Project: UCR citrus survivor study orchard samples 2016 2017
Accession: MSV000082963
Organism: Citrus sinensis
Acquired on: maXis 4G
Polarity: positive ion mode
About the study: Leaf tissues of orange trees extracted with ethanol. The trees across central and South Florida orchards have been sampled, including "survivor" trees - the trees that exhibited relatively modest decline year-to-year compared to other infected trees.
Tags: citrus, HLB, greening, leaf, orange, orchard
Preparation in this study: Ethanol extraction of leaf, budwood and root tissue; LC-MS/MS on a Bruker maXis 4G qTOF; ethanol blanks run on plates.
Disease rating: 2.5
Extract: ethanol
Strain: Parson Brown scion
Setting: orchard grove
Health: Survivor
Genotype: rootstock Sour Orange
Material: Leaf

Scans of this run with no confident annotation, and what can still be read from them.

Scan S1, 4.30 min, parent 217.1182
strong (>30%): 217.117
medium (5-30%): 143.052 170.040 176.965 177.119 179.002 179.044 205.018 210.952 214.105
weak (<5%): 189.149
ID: Composition C12H18NaO2+; not identified further. Another ion of the same compound would help confirm this.

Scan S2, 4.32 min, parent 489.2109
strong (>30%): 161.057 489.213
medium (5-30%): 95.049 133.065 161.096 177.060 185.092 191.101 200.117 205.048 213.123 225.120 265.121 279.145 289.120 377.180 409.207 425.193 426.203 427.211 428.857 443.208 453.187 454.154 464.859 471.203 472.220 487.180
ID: Neutral losses: 2 H2O to 453.187, CH2O2 + H2O to 425.193. By mass alone: 95.049 C6H7O+. Formula: undetermined. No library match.

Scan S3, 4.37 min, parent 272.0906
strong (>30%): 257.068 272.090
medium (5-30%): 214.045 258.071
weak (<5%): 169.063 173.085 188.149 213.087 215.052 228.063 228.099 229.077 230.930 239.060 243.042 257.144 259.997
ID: Composition C15H14NO4+; not identified further. A better scan would help confirm this.

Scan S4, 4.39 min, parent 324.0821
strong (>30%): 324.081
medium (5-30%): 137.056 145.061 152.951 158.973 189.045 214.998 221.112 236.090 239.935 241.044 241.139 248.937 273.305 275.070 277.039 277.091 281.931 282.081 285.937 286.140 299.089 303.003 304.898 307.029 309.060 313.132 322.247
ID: Ion formula probably C16H15NNaO5+. Another ion of the same compound would help confirm this.

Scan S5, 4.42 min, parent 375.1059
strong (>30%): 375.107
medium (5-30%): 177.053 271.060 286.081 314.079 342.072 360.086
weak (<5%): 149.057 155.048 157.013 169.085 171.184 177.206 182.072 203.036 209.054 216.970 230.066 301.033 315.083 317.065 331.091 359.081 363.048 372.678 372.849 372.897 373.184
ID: Ion formula probably C19H19O8+.

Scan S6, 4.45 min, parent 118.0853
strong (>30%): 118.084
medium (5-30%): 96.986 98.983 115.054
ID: Ion formula probably C5H12NO2+.

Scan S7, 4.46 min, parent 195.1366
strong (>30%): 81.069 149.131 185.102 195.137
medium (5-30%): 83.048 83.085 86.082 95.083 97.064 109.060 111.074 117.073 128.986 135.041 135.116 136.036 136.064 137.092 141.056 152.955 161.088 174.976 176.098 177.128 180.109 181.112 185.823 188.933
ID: Likely formula C12H18O2 ([M+H]+, ion C12H19O2+).

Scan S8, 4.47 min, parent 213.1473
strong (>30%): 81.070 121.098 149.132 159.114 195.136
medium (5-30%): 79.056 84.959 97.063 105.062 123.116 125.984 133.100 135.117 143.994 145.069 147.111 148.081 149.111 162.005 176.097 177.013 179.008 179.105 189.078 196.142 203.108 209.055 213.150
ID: Composition C12H21O3+; not identified further.

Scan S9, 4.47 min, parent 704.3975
strong (>30%): 704.396 [C34H54N7O9+ (precursor)]
medium (5-30%): 120.082 173.095 [C12H13O+] 177.055 221.130 [C17H17+] 245.169 [C9H21N6O2+] 249.123 256.127 284.196 306.144 318.184 357.193 371.676 372.174 375.212 388.212 [C11H30N7O8+] 391.158 [C18H23N4O6+] 419.226 478.228 [C22H32N5O7+] 484.255 563.315 573.306 676.407 686.384 [C34H52N7O8+]
weak (<5%): 157.042 171.112 [C8H15N2O2+] 370.206 685.436
ID: Likely formula C34H53N7O9 ([M+H]+, ion C34H54N7O9+). A better scan would help confirm this.

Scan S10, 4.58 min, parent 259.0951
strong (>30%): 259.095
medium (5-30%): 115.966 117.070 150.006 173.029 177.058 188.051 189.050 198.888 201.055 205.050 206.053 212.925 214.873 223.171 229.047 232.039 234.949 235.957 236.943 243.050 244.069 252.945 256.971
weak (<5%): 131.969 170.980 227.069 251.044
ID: Composition C15H15O4+; not identified further.

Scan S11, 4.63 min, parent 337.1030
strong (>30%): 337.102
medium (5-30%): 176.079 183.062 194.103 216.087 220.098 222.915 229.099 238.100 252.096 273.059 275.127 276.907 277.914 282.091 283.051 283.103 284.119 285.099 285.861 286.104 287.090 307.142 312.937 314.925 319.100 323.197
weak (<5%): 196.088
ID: Ion formula probably C18H18NaO5+. Another ion of the same compound would help confirm this.

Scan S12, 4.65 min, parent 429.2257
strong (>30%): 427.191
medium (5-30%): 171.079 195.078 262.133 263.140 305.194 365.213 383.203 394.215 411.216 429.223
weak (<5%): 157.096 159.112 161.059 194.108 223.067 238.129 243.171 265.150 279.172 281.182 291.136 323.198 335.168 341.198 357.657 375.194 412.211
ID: Ion formula probably C25H33O6+. A better scan would help confirm this. Much of the strong signal is not assigned to this ion.

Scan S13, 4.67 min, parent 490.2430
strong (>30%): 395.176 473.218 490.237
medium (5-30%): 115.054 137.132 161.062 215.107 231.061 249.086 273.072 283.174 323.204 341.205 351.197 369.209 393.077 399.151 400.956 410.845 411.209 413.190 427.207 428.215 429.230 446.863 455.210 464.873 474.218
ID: Ion formula probably C26H36NO8+. A better scan would help confirm this.

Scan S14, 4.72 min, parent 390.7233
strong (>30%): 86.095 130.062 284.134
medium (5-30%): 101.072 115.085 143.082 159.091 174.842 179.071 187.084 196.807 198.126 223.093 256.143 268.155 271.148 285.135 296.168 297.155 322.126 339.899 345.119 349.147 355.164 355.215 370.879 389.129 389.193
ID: By mass alone: 115.085 C5H11N2O+, 86.095 C5H12N+. Formula: undetermined. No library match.

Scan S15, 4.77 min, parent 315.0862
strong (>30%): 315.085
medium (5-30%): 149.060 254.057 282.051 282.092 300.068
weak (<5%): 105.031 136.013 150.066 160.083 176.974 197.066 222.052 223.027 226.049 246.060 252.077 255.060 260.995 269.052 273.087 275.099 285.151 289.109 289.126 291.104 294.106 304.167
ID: Ion formula probably C17H15O6+.

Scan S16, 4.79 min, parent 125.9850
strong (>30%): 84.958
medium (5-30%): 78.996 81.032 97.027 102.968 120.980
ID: Probably not a sample metabolite as such: calcium adduct ion, CaC3H4NO2+.

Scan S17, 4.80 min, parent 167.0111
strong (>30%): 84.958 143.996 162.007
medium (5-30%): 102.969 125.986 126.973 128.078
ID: Likely inorganic or metal-containing ion.

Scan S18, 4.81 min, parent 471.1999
strong (>30%): 425.196 471.201 [C26H31O8+ (precursor)]
medium (5-30%): 133.063 [C9H9O+] 161.058 [C10H9O2+] 205.048 [C11H9O4+] 426.195 427.209 [C25H31O6+] 428.216
weak (<5%): 95.013 [C5H3O2+] 95.047 162.059 175.073 [C11H11O2+] 175.111 [C12H15O+] 187.074 [C12H11O2+] 197.096 [C14H13O+] 213.088 [C14H13O2+] 231.061 [C13H11O4+] 231.168 269.114 [C17H17O3+] 279.146 337.175 [C22H25O3+] 339.200 367.154 381.198 383.183 [C23H27O5+] 393.167 [C24H25O5+] 407.186 435.177 [C26H27O6+]
ID: Composition C26H31O8+; not identified further.

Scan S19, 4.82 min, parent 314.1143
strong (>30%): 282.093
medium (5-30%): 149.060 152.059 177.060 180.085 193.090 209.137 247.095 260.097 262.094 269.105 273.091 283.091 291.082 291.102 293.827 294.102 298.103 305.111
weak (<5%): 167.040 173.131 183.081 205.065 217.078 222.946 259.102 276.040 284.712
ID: Ion formula probably C15H21ClNO4+. A better scan would help confirm this. Much of the strong signal is not assigned to this ion.
